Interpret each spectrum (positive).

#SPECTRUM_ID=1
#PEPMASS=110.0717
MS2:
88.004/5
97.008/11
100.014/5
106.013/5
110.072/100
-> C5H8N3+; most likely C5H7N3 as [M+H]+. No structure assigned. Eluted at 14.5 min.

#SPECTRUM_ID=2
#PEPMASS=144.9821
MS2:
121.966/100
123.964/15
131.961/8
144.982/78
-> Reads as inorganic or metal-containing ion. Eluted at 14.5 min.

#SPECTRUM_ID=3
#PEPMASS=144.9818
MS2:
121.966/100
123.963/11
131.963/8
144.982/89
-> Reads as inorganic or metal-containing ion. Eluted at 14.5 min.

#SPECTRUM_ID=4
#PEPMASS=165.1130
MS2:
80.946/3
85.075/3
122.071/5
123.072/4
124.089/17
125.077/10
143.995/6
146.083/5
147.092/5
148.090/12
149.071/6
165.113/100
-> Tentative composition C8H13N4+. Eluted at 14.5 min.

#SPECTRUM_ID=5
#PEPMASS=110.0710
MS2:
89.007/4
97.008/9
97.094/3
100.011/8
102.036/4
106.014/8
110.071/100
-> C5H8N3+; most likely C5H7N3 as [M+H]+. No structure assigned. Eluted at 14.5 min.

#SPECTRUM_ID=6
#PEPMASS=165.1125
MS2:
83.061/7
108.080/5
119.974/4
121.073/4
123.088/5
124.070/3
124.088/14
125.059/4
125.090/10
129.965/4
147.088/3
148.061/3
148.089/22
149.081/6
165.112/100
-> Tentative composition C8H13N4+. A better scan would help confirm this. Eluted at 14.5 min.

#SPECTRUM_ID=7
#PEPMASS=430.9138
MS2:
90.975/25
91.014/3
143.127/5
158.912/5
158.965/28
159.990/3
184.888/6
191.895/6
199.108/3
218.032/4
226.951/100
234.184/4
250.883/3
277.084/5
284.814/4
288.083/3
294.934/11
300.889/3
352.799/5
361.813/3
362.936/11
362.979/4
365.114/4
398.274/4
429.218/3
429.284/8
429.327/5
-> Reads as inorganic or metal-containing ion. Eluted at 14.6 min.

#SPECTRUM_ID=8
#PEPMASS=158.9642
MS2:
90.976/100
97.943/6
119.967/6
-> Likely salt cluster ion: C2H2O4Na3+. A better scan would help confirm this. Eluted at 14.6 min.

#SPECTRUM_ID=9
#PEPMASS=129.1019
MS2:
84.083/6
87.091/41 "C4H11N2+"
88.075/10 "C4H10NO+"
111.062/6
118.956/7
129.103/100 "precursor"
-> C6H13N2O+; most likely C6H12N2O as [M+H]+. No structure assigned. Eluted at 14.6 min.
Chance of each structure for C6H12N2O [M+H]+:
- 0.21 1-Acetylpiperazine, CC(=O)N1CCNCC1
- 0.79 other

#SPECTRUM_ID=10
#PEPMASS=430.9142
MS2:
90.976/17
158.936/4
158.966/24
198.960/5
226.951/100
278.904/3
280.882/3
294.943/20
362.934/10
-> Reads as inorganic or metal-containing ion. Eluted at 14.6 min.

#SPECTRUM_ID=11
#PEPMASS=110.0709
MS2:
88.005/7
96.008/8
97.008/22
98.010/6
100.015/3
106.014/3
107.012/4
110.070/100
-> C5H8N3+; most likely C5H7N3 as [M+H]+. No structure assigned. Eluted at 14.6 min.

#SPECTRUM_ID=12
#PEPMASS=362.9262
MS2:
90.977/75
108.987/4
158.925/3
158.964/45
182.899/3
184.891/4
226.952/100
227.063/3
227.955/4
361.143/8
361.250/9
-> Reads as inorganic or metal-containing ion. Eluted at 14.6 min.

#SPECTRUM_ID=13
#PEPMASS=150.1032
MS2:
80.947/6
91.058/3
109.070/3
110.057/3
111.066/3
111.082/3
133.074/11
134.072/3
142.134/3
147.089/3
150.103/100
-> Tentative composition C8H12N3+. A better scan would help confirm this. Eluted at 14.6 min.

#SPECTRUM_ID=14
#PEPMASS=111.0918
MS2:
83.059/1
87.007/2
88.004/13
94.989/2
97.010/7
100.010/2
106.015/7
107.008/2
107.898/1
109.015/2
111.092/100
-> Tentative composition C6H11N2+. A better scan would help confirm this. Eluted at 14.6 min.

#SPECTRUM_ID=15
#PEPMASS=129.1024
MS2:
87.091/22 "C4H11N2+"
88.054/8
88.076/6 "C4H10NO+"
118.966/8
119.974/12
129.102/100 "precursor"
-> C6H13N2O+; most likely C6H12N2O as [M+H]+. No structure assigned. A better scan would help confirm this. Eluted at 14.6 min.
Chance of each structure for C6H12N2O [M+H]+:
- 0.14 1-Acetylpiperazine, CC(=O)N1CCNCC1
- 0.03 N-ethyl-N-(methyliminomethyl)acetamide, CCN(C=NC)C(C)=O
- 0.83 other

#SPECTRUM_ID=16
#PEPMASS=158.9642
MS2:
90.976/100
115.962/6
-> Likely salt cluster ion: C2H2O4Na3+. A better scan would help confirm this. Eluted at 14.6 min.

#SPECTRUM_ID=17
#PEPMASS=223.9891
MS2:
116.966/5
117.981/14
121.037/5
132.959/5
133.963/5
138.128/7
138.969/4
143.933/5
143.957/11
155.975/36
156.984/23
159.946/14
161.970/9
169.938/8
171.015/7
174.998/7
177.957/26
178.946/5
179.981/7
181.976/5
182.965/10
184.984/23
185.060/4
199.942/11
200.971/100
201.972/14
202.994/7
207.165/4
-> Reads as inorganic or metal-containing ion. Eluted at 14.6 min.

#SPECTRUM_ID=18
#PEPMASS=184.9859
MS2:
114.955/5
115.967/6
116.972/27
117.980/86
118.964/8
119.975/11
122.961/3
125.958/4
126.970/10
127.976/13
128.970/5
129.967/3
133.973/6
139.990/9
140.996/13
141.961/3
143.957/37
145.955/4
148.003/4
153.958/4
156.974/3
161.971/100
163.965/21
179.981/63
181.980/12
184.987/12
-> Reads as inorganic or metal-containing ion. Eluted at 14.7 min.

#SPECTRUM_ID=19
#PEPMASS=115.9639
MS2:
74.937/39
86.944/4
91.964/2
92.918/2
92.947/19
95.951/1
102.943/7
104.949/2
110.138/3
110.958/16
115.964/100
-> Reads as inorganic or metal-containing ion. Eluted at 14.7 min.

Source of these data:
Sample origin: Citrus sinensis
Mass spectrometer: maXis 4G
Preparation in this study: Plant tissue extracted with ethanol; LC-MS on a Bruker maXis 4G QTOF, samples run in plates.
Health: Survivor
Hlb disease rating: 2
Material: Leaf
Strain: Parson Brown
Genotype: rootstock: Sour Orange
Project: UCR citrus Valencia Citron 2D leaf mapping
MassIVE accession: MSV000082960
